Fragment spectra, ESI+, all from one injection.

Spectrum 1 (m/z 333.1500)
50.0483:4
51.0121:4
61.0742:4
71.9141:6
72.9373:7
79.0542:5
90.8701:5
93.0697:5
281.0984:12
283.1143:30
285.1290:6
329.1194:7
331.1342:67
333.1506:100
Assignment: By mass alone: 93.0697 C7H9+, 79.0542 C6H7+. RT = 6.3 min

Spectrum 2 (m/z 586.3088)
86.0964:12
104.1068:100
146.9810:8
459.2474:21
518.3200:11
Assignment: By mass alone: 104.1068 C5H14NO+, 86.0964 C5H12N+. Commonly read as 104.1068 (choline), though other structures fit. RT = 6.2 min

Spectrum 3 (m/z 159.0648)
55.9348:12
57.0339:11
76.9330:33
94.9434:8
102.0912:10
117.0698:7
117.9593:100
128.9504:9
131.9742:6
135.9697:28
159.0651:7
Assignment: Tentative composition C7H11O4+. A better scan would help confirm this. Much of the strong signal is not assigned to this ion. RT = 6.3 min

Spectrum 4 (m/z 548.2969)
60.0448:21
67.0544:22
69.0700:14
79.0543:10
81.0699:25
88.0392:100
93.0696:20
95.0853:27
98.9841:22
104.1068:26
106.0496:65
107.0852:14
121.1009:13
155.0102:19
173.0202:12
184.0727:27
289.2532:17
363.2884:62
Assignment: Tentatively the lipid LPS 20:3 (C26H46NO9P, [M+H]+). RT = 6.2 min.
Assigned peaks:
  60.0448 C2H6NO+
  67.0544 C5H7+
  69.0700 C5H9+
  79.0543 C6H7+
  81.0699 C6H9+
  88.0392 C3H6NO2+
  93.0696 C7H9+
  95.0853 C7H11+
  98.9841 H4O4P+
  104.1068 C5H14NO+
  106.0496 C3H8NO3+
  107.0852 C8H11+
  121.1009 C9H13+
  155.0102 C3H8O5P+
  173.0202 C3H10O6P+
  184.0727 C5H15NO4P+
  289.2532 C20H33O+
  363.2884 C23H39O3+

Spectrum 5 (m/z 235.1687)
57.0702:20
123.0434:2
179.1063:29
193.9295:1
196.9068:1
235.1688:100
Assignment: Likely 3,5-Ditert-butyl-4-hydroxybenzaldehyde, CC(C)(C)c1cc(C=O)cc(C(C)(C)C)c1O (C15H22O2, [M+H]+). RT = 6.3 min.
Assigned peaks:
  57.0702 C4H9+
  123.0434 C7H7O2+
  179.1063 C11H15O2+ loss of C4H8
  235.1688 C15H23O2+ (precursor)
Chance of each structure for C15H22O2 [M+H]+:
  0.88 3,5-Ditert-butyl-4-hydroxybenzaldehyde, CC(C)(C)c1cc(C=O)cc(C(C)(C)C)c1O
  0.06 3,5-Di-tert-butylsalicylaldehyde, CC(C)(C)c1cc(C=O)c(O)c(C(C)(C)C)c1
  0.06 something else

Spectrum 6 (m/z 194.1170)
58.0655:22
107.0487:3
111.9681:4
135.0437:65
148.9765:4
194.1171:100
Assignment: [M]+ of C11H16NO2; best candidate, uncertain: (4-carboxyphenyl)methyl-trimethylazanium, C[N+](C)(C)Cc1ccc(C(=O)O)cc1. RT = 6.3 min.
Assigned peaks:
  58.0655 C3H8N+
  107.0487 C7H7O+ loss of C4H9NO
  135.0437 C8H7O2+ loss of C3H9N
  194.1171 C11H16NO2+ (precursor)
Chance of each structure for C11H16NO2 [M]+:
  0.58 (4-carboxyphenyl)methyl-trimethylazanium, C[N+](C)(C)Cc1ccc(C(=O)O)cc1
  0.06 (3-carboxyphenyl)methyl-trimethylazanium, C[N+](C)(C)Cc1cccc(C(=O)O)c1
  0.36 something else

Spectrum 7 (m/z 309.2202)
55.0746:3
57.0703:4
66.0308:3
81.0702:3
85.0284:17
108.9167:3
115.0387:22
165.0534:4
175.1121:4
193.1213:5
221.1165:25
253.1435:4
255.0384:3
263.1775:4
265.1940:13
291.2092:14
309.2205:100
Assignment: Tentative composition C22H29O+. A better scan would help confirm this. RT = 6.3 min

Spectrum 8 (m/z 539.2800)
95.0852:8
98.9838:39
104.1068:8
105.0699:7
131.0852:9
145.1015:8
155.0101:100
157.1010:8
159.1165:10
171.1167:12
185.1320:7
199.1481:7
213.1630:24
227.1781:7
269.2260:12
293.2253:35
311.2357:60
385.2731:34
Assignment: By mass alone: 171.1167 C13H15+, 159.1165 C12H15+, 157.1010 C12H13+, 145.1015 C11H13+, 131.0852 C10H11+, 105.0699 C8H9+, 104.1068 C5H14NO+, 95.0852 C7H11+. RT = 6.3 min

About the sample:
Organism or sample type: Mus musculus
MS platform: Q Exactive
Preparation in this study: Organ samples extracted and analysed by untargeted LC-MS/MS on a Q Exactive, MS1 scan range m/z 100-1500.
Run details: sex: female
Study: ABX 3D Mouse Plates 22-28
Keywords: 3DMouse
